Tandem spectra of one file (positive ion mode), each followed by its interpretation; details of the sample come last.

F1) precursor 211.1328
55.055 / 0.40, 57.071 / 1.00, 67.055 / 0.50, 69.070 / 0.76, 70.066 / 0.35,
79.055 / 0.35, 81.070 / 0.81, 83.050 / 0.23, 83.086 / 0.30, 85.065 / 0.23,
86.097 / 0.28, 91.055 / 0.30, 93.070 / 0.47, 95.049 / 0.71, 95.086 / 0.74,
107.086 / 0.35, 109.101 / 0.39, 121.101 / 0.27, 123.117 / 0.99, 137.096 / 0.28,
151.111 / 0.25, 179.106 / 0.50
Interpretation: Mass differences fit CH4O to 179.106, C2H4O2 to 151.111. Small ions: 123.117 C9H15+, 121.101 C9H13+, 109.101 C8H13+, 107.086 C8H11+, 95.086 C7H11+, 95.049 C6H7O+, 93.070 C7H9+, 91.055 C7H7+, 86.097 C5H12N+, 85.065 C5H9O+, 83.086 C6H11+, 83.050 C5H7O+, 81.070 C6H9+, 79.055 C6H7+, 69.070 C5H9+, 67.055 C5H7+, 57.071 C4H9+, 55.055 C4H7+. Commonly read as 91.055 (benzyl or tropylium), 86.097 (leucine or isoleucine immonium), though other structures fit. RT 157 s.

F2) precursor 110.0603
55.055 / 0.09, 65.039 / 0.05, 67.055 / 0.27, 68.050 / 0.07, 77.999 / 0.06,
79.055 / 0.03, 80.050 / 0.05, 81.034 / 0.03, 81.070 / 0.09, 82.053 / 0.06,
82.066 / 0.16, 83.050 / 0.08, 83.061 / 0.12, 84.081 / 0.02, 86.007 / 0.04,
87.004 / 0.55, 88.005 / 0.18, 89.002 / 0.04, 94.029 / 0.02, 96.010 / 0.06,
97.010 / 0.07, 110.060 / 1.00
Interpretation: Ion formula C6H8NO+; adduct and structure open. This scan alone may not settle the call. RT 155 s.

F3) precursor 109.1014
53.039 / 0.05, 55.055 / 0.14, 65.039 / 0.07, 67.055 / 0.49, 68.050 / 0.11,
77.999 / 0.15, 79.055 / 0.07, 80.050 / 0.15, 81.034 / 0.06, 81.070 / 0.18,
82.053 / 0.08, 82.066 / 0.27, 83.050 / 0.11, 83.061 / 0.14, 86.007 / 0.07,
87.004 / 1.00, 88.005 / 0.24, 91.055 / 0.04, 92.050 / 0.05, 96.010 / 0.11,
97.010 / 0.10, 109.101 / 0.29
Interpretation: Tentative composition C8H13+. This scan alone may not settle the call. Much of the strong signal is not assigned to this ion. RT 157 s.

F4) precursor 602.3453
60.081 / 0.17 [C3H10N+], 67.055 / 0.10 [C5H7+], 70.066 / 0.15 [C4H8N+], 71.073 / 0.08, 76.022 / 0.23,
81.070 / 0.09 [C6H9+], 84.045 / 0.08 [C4H6NO+], 84.081 / 0.09 [C5H10N+], 86.097 / 0.61 [C5H12N+], 91.055 / 0.06 [C7H7+],
95.086 / 0.08 [C7H11+], 98.984 / 0.09 [H4O4P+], 104.107 / 0.90 [C5H14NO+], 116.017 / 0.08, 125.000 / 0.31 [C2H6O4P+],
162.022 / 0.12, 179.048 / 0.24, 184.073 / 1.00 [C5H15NO4P+], 299.138 / 0.36 [C14H21NO6+•], 300.142 / 0.08,
457.273 / 0.08 [C24H42O6P+], 602.345 / 0.17 [C30H53NO9P+ (precursor)]
Interpretation: Tentatively the lipid PC 22:4;O (C30H52NO9P, [M+H]+). RT 159 s.

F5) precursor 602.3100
55.055 / 0.25 [C4H7+], 58.996 / 0.18 [C2H3S+], 71.086 / 0.18 [C5H11+], 76.022 / 1.00 [C2H6NS+], 81.070 / 0.18 [C6H9+],
84.045 / 0.26 [C4H6NO+], 86.097 / 0.22 [C5H12N+], 97.101 / 0.27 [C7H13+], 116.017 / 0.28 [C4H6NOS+], 125.096 / 0.23 [C8H13O+],
130.050 / 0.17 [C5H8NO3+], 142.032 / 0.17 [C6H8NOS+], 144.011 / 0.19 [C5H6NO2S+], 162.022 / 0.50, 179.048 / 0.87 [C5H11N2O3S+],
184.073 / 0.28 [C9H12O4+•], 189.112 / 0.16 [C9H17O4+], 233.059 / 0.18, 277.216 / 0.23, 295.226 / 0.25,
308.090 / 0.32, 473.267 / 0.31
Interpretation: C28H48N3O9S+; most likely C28H47N3O9S as [M+H]+. No structure assigned. Class: Carboxylic acids and derivatives. RT 155 s.

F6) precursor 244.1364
55.055 / 0.15 [C4H7+], 57.071 / 0.07 [C4H9+], 58.996 / 0.05 [C2H3S+], 67.055 / 0.12 [C5H7+], 69.070 / 0.13 [C5H9+],
79.055 / 0.11 [C6H7+], 81.070 / 0.22 [C6H9+], 83.086 / 0.16 [C6H11+], 93.070 / 0.14 [C7H9+], 95.086 / 0.17 [C7H11+],
97.101 / 0.09 [C7H13+], 107.086 / 0.10 [C8H11+], 109.101 / 0.14 [C8H13+], 121.101 / 0.13 [C9H13+], 132.011 / 0.05 [C4H6NO2S+],
163.148 / 0.12 [C12H19+ (H3NO2S lost)], 180.174 / 0.19 [C12H22N+ (O2S lost)], 197.117 / 0.06, 208.169 / 0.05, 226.180 / 1.00,
227.183 / 0.13, 244.136 / 0.16 [C12H22NO2S+ (precursor)]
Interpretation: C12H22NO2S+; most likely C12H21NO2S as [M+H]+. No structure assigned. RT 155 s.
Chance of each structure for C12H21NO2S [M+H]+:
  CCCCCC=CCC1NC(C(=O)O)CS1 (in silico) (0.18)
  something else (0.82)

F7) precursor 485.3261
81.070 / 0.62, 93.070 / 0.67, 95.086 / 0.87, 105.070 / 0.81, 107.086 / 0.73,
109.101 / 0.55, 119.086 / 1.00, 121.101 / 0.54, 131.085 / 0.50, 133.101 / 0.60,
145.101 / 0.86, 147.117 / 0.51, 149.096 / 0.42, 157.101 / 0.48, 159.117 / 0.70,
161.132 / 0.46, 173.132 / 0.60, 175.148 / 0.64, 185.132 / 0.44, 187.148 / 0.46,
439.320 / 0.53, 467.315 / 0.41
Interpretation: Mass differences fit H2O to 467.315. Small ions: 173.132 C13H17+, 161.132 C12H17+, 159.117 C12H15+, 157.101 C12H13+, 147.117 C11H15+, 145.101 C11H13+, 133.101 C10H13+, 131.085 C10H11+, 121.101 C9H13+, 119.086 C9H11+, 109.101 C8H13+, 107.086 C8H11+, 105.070 C8H9+, 95.086 C7H11+, 93.070 C7H9+, 81.070 C6H9+. RT 158 s.

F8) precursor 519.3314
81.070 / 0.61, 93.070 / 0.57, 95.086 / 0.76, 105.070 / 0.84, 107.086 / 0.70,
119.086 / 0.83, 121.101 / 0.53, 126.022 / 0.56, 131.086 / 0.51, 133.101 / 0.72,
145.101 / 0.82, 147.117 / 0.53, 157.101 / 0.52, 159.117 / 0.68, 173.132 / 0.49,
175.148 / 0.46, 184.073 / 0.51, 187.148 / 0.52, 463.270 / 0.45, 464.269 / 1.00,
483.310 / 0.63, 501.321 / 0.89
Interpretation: Mass differences fit H2O to 501.321, 2 H2O to 483.310, C4H8 to 463.270. Small ions: 173.132 C13H17+, 159.117 C12H15+, 157.101 C12H13+, 147.117 C11H15+, 145.101 C11H13+, 133.101 C10H13+, 131.086 C10H11+, 121.101 C9H13+, 119.086 C9H11+, 107.086 C8H11+, 105.070 C8H9+, 95.086 C7H11+, 93.070 C7H9+, 81.070 C6H9+. RT 155 s.

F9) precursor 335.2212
67.055 / 0.38 [C5H7+], 69.070 / 0.29 [C5H9+], 79.055 / 0.26 [C6H7+], 81.070 / 0.49 [C6H9+], 91.055 / 0.31 [C7H7+],
93.070 / 0.31 [C7H9+], 95.086 / 0.30 [C7H11+], 105.070 / 0.34 [C8H9+], 107.086 / 0.26 [C8H11+], 109.101 / 0.76 [C8H13+],
117.070 / 0.19 [C9H9+], 119.086 / 0.34 [C9H11+], 131.086 / 0.20 [C10H11+], 133.101 / 0.20 [C10H13+], 137.046 / 0.53,
145.101 / 0.22 [C11H13+], 189.163 / 0.28 [C14H21+], 191.143 / 0.26 [C13H19O+], 209.132 / 0.21, 255.065 / 1.00,
317.210 / 0.30, 335.221 / 0.52 [C20H31O4+ (precursor)]
Interpretation: Ion formula C20H31O4+; adduct and structure open. RT 153 s.

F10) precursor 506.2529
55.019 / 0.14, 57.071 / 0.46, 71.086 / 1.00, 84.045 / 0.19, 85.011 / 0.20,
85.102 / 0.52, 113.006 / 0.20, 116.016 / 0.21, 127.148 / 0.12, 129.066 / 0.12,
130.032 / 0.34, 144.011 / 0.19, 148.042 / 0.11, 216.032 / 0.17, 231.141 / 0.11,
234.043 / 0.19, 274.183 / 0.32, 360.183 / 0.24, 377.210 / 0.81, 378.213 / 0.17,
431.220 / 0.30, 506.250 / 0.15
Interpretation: Formula candidates: C22H40N3O8S+ 0.10. Small ions: 129.066 C5H9N2O2+, 127.148 C9H19+, 85.102 C6H13+, 84.045 C4H6NO+, 71.086 C5H11+, 57.071 C4H9+, 55.019 C3H3O+. Commonly read as 84.045 (glutamate or glutamine fragment), though other structures fit. RT 158 s.

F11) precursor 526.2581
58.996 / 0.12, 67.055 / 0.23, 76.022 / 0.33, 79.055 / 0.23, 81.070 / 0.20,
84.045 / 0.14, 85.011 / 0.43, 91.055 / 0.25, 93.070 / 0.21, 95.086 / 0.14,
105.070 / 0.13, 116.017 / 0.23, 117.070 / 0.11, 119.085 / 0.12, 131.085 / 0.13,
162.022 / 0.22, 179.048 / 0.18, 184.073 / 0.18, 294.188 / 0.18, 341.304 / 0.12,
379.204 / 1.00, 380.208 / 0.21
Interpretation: Small ions: 131.085 C10H11+, 119.085 C9H11+, 117.070 C9H9+, 105.070 C8H9+, 95.086 C7H11+, 93.070 C7H9+, 91.055 C7H7+, 84.045 C4H6NO+, 81.070 C6H9+, 79.055 C6H7+, 67.055 C5H7+. Commonly read as 91.055 (benzyl or tropylium), though other structures fit. RT 157 s.

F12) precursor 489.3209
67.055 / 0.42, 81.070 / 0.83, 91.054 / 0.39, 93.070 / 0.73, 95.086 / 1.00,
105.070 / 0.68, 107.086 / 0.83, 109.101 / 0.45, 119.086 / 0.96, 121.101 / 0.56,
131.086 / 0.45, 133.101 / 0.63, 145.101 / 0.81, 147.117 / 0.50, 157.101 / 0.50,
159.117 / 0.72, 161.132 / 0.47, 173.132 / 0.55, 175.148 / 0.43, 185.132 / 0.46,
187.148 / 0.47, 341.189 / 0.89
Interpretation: Small ions: 173.132 C13H17+, 161.132 C12H17+, 159.117 C12H15+, 157.101 C12H13+, 147.117 C11H15+, 145.101 C11H13+, 133.101 C10H13+, 131.086 C10H11+, 121.101 C9H13+, 119.086 C9H11+, 109.101 C8H13+, 107.086 C8H11+, 105.070 C8H9+, 95.086 C7H11+, 93.070 C7H9+, 91.054 C7H7+, 81.070 C6H9+, 67.055 C5H7+. Commonly read as 91.054 (benzyl or tropylium), though other structures fit. RT 159 s.

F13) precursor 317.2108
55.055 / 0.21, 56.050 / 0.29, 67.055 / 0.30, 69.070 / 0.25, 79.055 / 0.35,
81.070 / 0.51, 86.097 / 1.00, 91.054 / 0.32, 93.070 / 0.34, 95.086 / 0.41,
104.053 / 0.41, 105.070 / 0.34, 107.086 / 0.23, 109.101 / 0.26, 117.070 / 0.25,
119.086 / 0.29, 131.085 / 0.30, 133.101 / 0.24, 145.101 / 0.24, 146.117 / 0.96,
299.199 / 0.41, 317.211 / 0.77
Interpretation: Small ions: 145.101 C11H13+, 133.101 C10H13+, 131.085 C10H11+, 119.086 C9H11+, 117.070 C9H9+, 109.101 C8H13+, 107.086 C8H11+, 105.070 C8H9+, 95.086 C7H11+, 93.070 C7H9+, 91.054 C7H7+, 86.097 C5H12N+, 81.070 C6H9+, 79.055 C6H7+, 69.070 C5H9+, 67.055 C5H7+, 56.050 C3H6N+, 55.055 C4H7+. Commonly read as 91.054 (benzyl or tropylium), 86.097 (leucine or isoleucine immonium), though other structures fit. RT 153 s.

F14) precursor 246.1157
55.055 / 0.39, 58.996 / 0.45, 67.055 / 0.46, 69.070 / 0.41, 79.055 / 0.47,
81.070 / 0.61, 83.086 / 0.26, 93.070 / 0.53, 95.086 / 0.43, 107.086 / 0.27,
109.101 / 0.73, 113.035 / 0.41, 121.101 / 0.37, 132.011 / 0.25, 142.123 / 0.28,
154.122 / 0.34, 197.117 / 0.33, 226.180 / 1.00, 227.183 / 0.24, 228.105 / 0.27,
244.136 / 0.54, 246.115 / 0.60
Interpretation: Small ions: 121.101 C9H13+, 109.101 C8H13+, 107.086 C8H11+, 95.086 C7H11+, 93.070 C7H9+, 83.086 C6H11+, 81.070 C6H9+, 79.055 C6H7+, 69.070 C5H9+, 67.055 C5H7+, 55.055 C4H7+. RT 154 s.

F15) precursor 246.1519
55.055 / 0.20 [C4H7+], 58.996 / 0.27 [C2H3S+], 67.055 / 0.24 [C5H7+], 69.070 / 0.29 [C5H9+], 76.022 / 0.13 [C2H6NS+],
79.055 / 0.08 [C6H7+], 81.070 / 0.35 [C6H9+], 83.086 / 0.16 [C6H11+], 84.081 / 0.07 [C5H10N+], 86.990 / 0.14 [C3H3OS+],
87.027 / 0.22 [C4H7S+], 95.086 / 0.09 [C7H11+], 101.042 / 0.09 [C5H9S+], 105.001 / 0.07 [C3H5O2S+], 109.101 / 0.10 [C8H13+],
113.035 / 0.16, 142.159 / 0.35 [C9H20N+], 200.147 / 0.18 [C11H22NS+ (CH2O2 lost)], 226.179 / 0.10, 228.123 / 0.08,
229.125 / 0.51 [C12H21O2S+ (NH3 lost)], 246.152 / 1.00 [C12H24NO2S+ (precursor)]
Interpretation: Tentatively 2-octyl-1,3-thiazolidine-4-carboxylic acid, CCCCCCCCC1NC(C(=O)O)CS1 (C12H23NO2S, [M+H]+). Class: Carboxylic acids and derivatives. RT 158 s.
Chance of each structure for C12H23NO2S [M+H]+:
  2-octyl-1,3-thiazolidine-4-carboxylic acid, CCCCCCCCC1NC(C(=O)O)CS1 (0.60)
  something else (0.40)

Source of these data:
Sample origin: Mus musculus
MS platform: Q Exactive Plus
This injection: treatment: uninfected, no treatment; time: 17 days after infection; health: healthy; strain: C3H/HeJ; method: C8 column, positive mode, Q Exactive Plus; material: liver
Data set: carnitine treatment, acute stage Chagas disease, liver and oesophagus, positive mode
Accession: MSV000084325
